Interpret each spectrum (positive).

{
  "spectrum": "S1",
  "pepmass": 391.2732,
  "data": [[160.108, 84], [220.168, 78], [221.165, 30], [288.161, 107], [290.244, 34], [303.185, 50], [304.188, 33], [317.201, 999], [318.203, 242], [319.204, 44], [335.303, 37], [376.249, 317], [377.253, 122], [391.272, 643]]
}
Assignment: Tentatively CCOCCN(CC)c1ccc(C=CC2=[N+](C)c3ccccc3C2(C)C)c(C)c1 (C26H35N2O, [M]+). It comes off at 6.9 min.
Candidates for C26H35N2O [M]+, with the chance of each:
  57% CCOCCN(CC)c1ccc(C=CC2=[N+](C)c3ccccc3C2(C)C)c(C)c1
  43% something else
Annotated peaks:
  220.168 C14H22NO+
  303.185 C21H23N2+ loss of C5H12O
  317.201 C22H25N2+ loss of C4H10O
  391.272 C26H35N2O+ (precursor)

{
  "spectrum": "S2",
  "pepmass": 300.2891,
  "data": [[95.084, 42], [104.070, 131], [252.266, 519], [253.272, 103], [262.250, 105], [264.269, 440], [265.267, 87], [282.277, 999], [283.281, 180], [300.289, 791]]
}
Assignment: The ion is C18H38NO2+. A better scan would help confirm this. It comes off at 7.3 min.
Annotated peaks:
  95.084 C7H11+
  104.070 C4H10NO2+
  252.266 C17H34N+ loss of CH4O2
  264.269 C18H34N+ loss of 2 H2O
  282.277 C18H36NO+ loss of H2O
  300.289 C18H38NO2+ (precursor)

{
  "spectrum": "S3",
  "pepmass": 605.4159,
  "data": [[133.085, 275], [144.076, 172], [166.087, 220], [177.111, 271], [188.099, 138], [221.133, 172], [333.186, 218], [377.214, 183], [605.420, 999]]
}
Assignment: Likely Polidocanol, CCCCCCCCCCCCOCCOCCOCCOCCOCCOCCOCCOCCOCCO or a close isomer (C30H62O10, [M+Na]+). A better scan would help confirm this. It comes off at 8.7 min.
Candidates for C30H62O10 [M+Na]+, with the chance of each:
  73% Polidocanol, CCCCCCCCCCCCOCCOCCOCCOCCOCCOCCOCCOCCOCCO
  27% something else
Annotated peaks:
  133.085 C6H13O3+
  221.133 C17H17+
  333.186 C14H30NaO7+
  377.214 C16H34NaO8+
  605.420 C30H62NaO10+ (precursor)

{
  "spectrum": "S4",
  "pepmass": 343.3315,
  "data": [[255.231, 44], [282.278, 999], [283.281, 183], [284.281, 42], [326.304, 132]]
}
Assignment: Ion C20H43N2O2+, likely [M+H]+ of C20H42N2O2; structure open. It comes off at 7.5 min.
Candidates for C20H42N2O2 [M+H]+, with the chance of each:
  30% N-[2-(2-hydroxyethylamino)ethyl]hexadecanamide, CCCCCCCCCCCCCCCC(=O)NCCNCCO
  9% CCCCCCCCCCCCCCCC(=O)N(CCN)CCO (in silico)
  61% something else
Annotated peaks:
  255.231 C16H31O2+ loss of C4H12N2
  282.278 C18H36NO+ loss of C2H7NO
  326.304 C20H40NO2+ loss of NH3

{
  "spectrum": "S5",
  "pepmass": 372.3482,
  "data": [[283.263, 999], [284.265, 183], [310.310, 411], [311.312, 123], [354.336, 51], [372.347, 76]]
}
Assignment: Ion C22H46NO3+, likely [M+H]+ of C22H45NO3; structure open. It comes off at 8.3 min.
Candidates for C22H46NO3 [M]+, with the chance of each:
  11% 2-hexadecanoyloxyethyl-(2-hydroxyethyl)-dimethylazanium, CCCCCCCCCCCCCCCC(=O)OCC[N+](C)(C)CCO
  89% something else
Annotated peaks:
  283.263 C18H35O2+ loss of C4H11NO
  310.310 C20H40NO+ loss of C2H6O2
  354.336 C22H44NO2+ loss of H2O
  372.347 C22H46NO3+ (precursor)

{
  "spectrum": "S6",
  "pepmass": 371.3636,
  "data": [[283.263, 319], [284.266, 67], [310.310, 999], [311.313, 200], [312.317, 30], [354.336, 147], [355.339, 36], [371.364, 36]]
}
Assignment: Ion C22H47N2O2+, likely [M+H]+ of C22H46N2O2; structure open. It comes off at 8.3 min.
Candidates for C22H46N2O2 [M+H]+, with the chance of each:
  30% N-[2-(2-hydroxyethylamino)ethyl]octadecanamide, CCCCCCCCCCCCCCCCCC(=O)NCCNCCO
  3% N-(2-aminoethyl)-N-(2-hydroxyethyl)octadecanamide, CCCCCCCCCCCCCCCCCC(=O)N(CCN)CCO
  67% something else
Annotated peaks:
  283.263 C18H35O2+ loss of C4H12N2
  310.310 C20H40NO+ loss of C2H7NO
  354.336 C22H44NO2+ loss of NH3
  371.364 C22H47N2O2+ (precursor)

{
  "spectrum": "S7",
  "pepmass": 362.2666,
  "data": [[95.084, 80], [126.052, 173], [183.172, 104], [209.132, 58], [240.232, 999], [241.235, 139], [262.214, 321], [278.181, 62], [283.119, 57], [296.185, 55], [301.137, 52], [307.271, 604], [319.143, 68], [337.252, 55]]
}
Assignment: Best ion formula, uncertain: C20H37NNaO3+. Another ion of the same compound would help confirm this. It comes off at 6.2 min.
Annotated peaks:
  126.052 C4H9NNaO2+
  183.172 C12H23O+
  240.232 C15H30NO+

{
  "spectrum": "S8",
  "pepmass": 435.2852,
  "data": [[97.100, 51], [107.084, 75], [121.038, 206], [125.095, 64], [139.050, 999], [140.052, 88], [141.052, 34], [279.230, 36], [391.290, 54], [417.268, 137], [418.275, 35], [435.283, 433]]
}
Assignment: Ion C24H39N2O5+, likely [M+H]+ of C24H38N2O5; structure open. It comes off at 6.4 min.
Candidates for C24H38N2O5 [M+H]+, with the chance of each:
  11% O=C(O)CCCCCCCCCCCCCCCCC(=O)Nc1ncccc1C(=O)O (in silico)
  89% something else
Annotated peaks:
  97.100 C7H13+
  107.084 C8H11+
  121.038 C6H5N2O+
  125.095 C8H13O+
  139.050 C6H7N2O2+
  435.283 C24H39N2O5+ (precursor)

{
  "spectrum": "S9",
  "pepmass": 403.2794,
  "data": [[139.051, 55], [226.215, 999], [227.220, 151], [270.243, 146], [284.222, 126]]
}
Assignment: Best ion formula, uncertain: C20H39N2O6+. Class: Carboxylic acids and derivatives. It comes off at 6.0 min.
Candidates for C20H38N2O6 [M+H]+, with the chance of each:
  28% CCCCCCCCCCCC(=O)N(CCO)CCN(CC(=O)O)CC(=O)O
  10% CCCCCCCCCCCC(=O)NCCN(CCOCC(=O)O)CC(=O)O
  62% something else
Annotated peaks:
  139.051 C6H7N2O2+
  226.215 C14H28NO+
  270.243 C16H32NO2+
  284.222 C16H30NO3+

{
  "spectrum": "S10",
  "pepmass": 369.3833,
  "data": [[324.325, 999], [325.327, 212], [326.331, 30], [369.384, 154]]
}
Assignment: Likely Stearamidopropyl dimethylamine, CCCCCCCCCCCCCCCCCC(=O)NCCCN(C)C or a close isomer (C23H48N2O, [M+H]+). It comes off at 8.6 min.
Candidates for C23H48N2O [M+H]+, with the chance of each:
  80% Stearamidopropyl dimethylamine, CCCCCCCCCCCCCCCCCC(=O)NCCCN(C)C
  20% something else
Annotated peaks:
  324.325 C21H42NO+ loss of C2H7N
  369.384 C23H49N2O+ (precursor)

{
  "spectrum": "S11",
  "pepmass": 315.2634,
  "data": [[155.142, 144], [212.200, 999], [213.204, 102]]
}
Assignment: Tentatively 2-[3-(decanoylamino)propyl-dimethylazaniumyl]acetate, CCCCCCCCCC(=O)NCCC[N+](C)(C)CC(=O)[O-] (C17H34N2O3, [M+H]+). It comes off at 5.4 min.
Candidates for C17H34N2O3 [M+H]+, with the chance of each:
  54% 2-[3-(decanoylamino)propyl-dimethylazaniumyl]acetate, CCCCCCCCCC(=O)NCCC[N+](C)(C)CC(=O)[O-]
  46% something else
Annotated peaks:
  155.142 C10H19O+
  212.200 C13H26NO+

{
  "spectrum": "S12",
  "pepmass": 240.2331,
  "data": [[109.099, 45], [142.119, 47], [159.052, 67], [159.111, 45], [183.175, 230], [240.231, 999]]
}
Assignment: Best ion formula, uncertain: C15H30NO+. May be an in-source fragment. It comes off at 6.2 min.
Annotated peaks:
  183.175 C12H23O+ loss of C3H7N
  240.231 C15H30NO+ (precursor)

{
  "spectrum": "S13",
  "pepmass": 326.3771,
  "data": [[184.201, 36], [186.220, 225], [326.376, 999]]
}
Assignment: [M]+ of C22H48N; a weak lead is Didecyl-dimethylammonium, CCCCCCCCCC[N+](C)(C)CCCCCCCCCC or something close to it. A better scan would help confirm this. It comes off at 8.8 min.
Candidates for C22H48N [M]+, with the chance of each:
  63% Didecyl-dimethylammonium, CCCCCCCCCC[N+](C)(C)CCCCCCCCCC
  37% something else
Annotated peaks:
  186.220 C12H28N+
  326.376 C22H48N+ (precursor)

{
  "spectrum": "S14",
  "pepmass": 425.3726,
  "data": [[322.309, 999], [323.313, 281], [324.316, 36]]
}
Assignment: [M+H]+ of C25H48N2O3; a weak lead is CCCCCCCCC=CCCCCCCCC(=O)NCCC[N+](C)(C)CC(=O)[O-] or something close to it. It comes off at 8.0 min.
Candidates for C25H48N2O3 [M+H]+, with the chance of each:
  69% CCCCCCCCC=CCCCCCCCC(=O)NCCC[N+](C)(C)CC(=O)[O-]
  31% something else
Annotated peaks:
  322.309 C21H40NO+

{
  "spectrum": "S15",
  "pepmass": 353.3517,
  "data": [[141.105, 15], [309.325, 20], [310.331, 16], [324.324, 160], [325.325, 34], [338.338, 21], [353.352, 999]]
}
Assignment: Ion C22H45N2O+, likely [M+H]+ of C22H44N2O; structure open. It comes off at 8.5 min.
Candidates, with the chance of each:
  43% 2-(2-heptadecyl-4,5-dihydroimidazol-1-yl)ethanol, CCCCCCCCCCCCCCCCCC1=NCCN1CCO as [M+H]+
  4% CCCCCCCCCCCCCCCC1=NCC[N+]1(CC)CCO as [M]+
  53% something else
Annotated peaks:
  309.325 C20H41N2+ loss of C2H4O
  324.324 C21H42NO+ loss of CH3N
  353.352 C22H45N2O+ (precursor)

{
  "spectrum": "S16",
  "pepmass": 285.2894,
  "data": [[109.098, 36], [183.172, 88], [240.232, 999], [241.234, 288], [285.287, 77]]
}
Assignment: Likely N-[3-(Dimethylamino)propyl]dodecanamide, CCCCCCCCCCCC(=O)NCCCN(C)C or a close isomer (C17H36N2O, [M+H]+). It comes off at 6.3 min.
Candidates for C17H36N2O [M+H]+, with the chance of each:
  90% N-[3-(Dimethylamino)propyl]dodecanamide, CCCCCCCCCCCC(=O)NCCCN(C)C
  10% something else
Annotated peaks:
  183.172 C12H23O+
  240.232 C15H30NO+ loss of C2H7N
  285.287 C17H37N2O+ (precursor)

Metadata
Organism listed for the study: Homo sapiens
Instrument: maXis
Preparation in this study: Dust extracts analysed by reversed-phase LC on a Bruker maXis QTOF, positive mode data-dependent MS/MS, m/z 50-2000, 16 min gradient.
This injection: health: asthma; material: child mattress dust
Project: Mattress Dust
